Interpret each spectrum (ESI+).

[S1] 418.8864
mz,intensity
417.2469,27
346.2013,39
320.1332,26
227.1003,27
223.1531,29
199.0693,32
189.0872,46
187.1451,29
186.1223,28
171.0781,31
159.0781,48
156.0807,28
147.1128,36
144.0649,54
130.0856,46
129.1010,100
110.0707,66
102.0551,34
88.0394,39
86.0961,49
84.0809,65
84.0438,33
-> Fragments with one fitting formula: 156.0807 C11H10N+, 147.1128 C6H15N2O2+, 144.0649 C6H10NO3+, 110.0707 C5H8N3+, 102.0551 C4H8NO2+, 88.0394 C3H6NO2+, 86.0961 C5H12N+, 84.0809 C5H10N+, 84.0438 C4H6NO+. Elutes at 62 s.

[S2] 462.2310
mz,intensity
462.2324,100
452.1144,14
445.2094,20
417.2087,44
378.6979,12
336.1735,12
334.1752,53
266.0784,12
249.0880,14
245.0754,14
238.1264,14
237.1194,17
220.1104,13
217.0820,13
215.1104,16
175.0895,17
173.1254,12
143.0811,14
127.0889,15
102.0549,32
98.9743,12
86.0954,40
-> Mass differences fit CH3NO to 417.2087. Fragments with one fitting formula: 143.0811 C6H11N2O2+, 102.0549 C4H8NO2+, 86.0954 C5H12N+. Elutes at 80 s.

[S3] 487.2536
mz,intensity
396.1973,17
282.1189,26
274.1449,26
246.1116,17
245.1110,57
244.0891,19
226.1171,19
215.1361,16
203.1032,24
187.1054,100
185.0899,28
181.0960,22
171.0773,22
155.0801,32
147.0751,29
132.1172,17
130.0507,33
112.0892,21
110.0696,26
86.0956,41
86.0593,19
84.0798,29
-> Fragments with one fitting formula: 130.0507 C5H8NO3+, 86.0956 C5H12N+, 86.0593 C4H8NO+. Elutes at 97 s.

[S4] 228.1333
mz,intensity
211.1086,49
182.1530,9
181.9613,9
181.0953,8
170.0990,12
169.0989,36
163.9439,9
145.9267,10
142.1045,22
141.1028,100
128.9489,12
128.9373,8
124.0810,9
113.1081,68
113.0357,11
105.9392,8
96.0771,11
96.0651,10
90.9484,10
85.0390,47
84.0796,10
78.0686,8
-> Ion C10H18N3O3+, likely [M+H]+ of C10H17N3O3; structure open. Likely class: Carboxylic acids and derivatives. This scan alone may not settle the call. Confidence 0.90. Elutes at 98 s.
Assigned peaks: 85.0390 C3H5N2O+ (loss of C7H13NO2) | 113.1081 C6H13N2+ (loss of C4H5NO3) | 141.1028 C7H13N2O+ (loss of C3H5NO2) | 211.1086 C10H15N2O3+ (loss of NH3)
Possible structures for C10H17N3O3 [M+H]+ (probability): Cordycedipeptide A, CCC(C)C1NC(=O)C(CC(N)=O)NC1=O: 34% | CC(C)CC1NC(=O)C(CC(N)=O)NC1=O: 16% | not listed: 50%

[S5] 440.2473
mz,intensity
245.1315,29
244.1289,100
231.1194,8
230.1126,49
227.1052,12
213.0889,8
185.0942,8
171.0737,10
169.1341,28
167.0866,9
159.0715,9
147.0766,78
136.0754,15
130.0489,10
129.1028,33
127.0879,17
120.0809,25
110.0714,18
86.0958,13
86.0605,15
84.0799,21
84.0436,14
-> Fragments with one fitting formula: 169.1341 C9H17N2O+, 129.1028 C6H13N2O+, 120.0809 C8H10N+, 86.0958 C5H12N+, 86.0605 C4H8NO+, 84.0799 C5H10N+, 84.0436 C4H6NO+. Elutes at 133 s.

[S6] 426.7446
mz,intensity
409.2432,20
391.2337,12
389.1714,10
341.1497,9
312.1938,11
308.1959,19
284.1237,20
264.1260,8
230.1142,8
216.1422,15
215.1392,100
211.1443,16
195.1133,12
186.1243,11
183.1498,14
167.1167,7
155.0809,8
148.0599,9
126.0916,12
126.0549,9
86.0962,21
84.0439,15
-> Fragments with one fitting formula: 126.0916 C7H12NO+, 86.0962 C5H12N+, 84.0439 C4H6NO+. Elutes at 149 s.

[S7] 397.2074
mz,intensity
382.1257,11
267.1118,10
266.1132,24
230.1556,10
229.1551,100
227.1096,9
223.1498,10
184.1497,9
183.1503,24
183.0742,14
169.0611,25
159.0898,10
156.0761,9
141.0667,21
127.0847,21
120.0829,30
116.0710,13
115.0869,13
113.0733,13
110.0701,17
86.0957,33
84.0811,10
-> Ion C18H29N4O6+, likely [M+H]+ of C18H28N4O6; structure open. Likely class: Polypeptides. Confidence 0.89. Elutes at 153 s.
Assigned peaks: 84.0811 C5H10N+ | 86.0957 C5H12N+ | 115.0869 C5H11N2O+ | 116.0710 C5H10NO2+ | 141.0667 C6H9N2O2+ | 156.0761 C6H10N3O2+ | 169.0611 C7H9N2O3+ | 229.1551 C11H21N2O3+ (loss of C7H8N2O3) | 266.1132 C12H16N3O4+ (loss of C6H13NO2) | 267.1118 C16H15N2O2+ (loss of C2H14N2O4)
Possible structures for C18H28N4O6 [M+H]+ (probability): CCC(C)C(NC(=O)C1CCCN1C(=O)CNC(=O)C1CCC(=O)N1)C(=O)O (in silico): 12% | CC(C)CC(NC(=O)C1CCCN1C(=O)CNC(=O)C1CCC(=O)N1)C(=O)O (in silico): 6% | not listed: 82%

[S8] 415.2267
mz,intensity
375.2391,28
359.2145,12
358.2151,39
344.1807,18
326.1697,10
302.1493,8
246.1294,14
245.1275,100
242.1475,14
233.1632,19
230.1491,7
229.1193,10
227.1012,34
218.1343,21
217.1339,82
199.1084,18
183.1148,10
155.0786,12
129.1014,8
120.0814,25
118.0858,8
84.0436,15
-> Fragments with one fitting formula: 120.0814 C8H10N+, 118.0858 C5H12NO2+, 84.0436 C4H6NO+. Elutes at 164 s.

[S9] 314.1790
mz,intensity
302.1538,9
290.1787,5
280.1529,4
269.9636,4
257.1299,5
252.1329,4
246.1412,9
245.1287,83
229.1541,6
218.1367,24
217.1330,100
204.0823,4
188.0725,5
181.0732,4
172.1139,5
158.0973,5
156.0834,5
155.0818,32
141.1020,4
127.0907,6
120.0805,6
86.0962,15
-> Fragments with one fitting formula: 120.0805 C8H10N+, 86.0962 C5H12N+. Elutes at 166 s.

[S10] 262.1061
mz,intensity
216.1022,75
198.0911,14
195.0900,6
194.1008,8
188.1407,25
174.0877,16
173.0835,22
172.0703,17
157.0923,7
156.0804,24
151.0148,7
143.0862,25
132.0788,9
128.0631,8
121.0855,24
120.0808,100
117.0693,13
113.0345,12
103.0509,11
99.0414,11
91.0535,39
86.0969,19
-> Ion C14H16NO4+, likely [M+H]+ of C14H15NO4; structure open. Confidence 0.90. Elutes at 196 s.
Assigned peaks: 91.0535 C7H7+ (loss of C7H9NO4) | 117.0693 C9H9+ (loss of C5H7NO4) | 120.0808 C8H10N+ (loss of C6H6O4) | 143.0862 C11H11+ (loss of C3H5NO4) | 156.0804 C11H10N+ (loss of C3H6O4) | 173.0835 C11H11NO+• | 198.0911 C13H12NO+ (loss of CH2O2 + H2O) | 216.1022 C13H14NO2+ (loss of CH2O2)

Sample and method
Organism or sample type: Gardnerella vaginalis
Instrument: maXis
Method: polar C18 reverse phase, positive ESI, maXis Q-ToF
Extract: methanol
Medium: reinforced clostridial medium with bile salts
Strain: Gardnerella vaginalis JCP8108
Time: 72 h anaerobic incubation
Material: bacterial culture
Dataset: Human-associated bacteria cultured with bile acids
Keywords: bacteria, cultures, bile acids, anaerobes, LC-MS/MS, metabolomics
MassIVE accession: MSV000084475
